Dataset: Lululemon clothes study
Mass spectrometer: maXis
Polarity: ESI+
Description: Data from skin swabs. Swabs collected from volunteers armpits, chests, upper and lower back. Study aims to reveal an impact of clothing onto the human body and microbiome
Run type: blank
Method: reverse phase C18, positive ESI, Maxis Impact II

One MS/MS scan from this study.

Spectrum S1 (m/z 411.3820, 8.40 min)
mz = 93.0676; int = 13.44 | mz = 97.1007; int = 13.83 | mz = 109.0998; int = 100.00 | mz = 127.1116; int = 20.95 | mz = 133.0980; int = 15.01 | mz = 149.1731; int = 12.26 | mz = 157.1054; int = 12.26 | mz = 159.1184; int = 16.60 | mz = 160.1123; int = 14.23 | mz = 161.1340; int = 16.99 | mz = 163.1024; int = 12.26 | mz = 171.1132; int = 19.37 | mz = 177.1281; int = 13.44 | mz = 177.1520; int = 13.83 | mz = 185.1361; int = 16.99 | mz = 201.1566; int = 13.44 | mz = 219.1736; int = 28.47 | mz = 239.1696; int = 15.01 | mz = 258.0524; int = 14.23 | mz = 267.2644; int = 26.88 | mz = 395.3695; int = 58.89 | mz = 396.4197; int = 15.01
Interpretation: Best ion formula, uncertain: C26H51O3+. Another ion of the same compound would help confirm this. Much of the strong signal is not assigned to this ion.
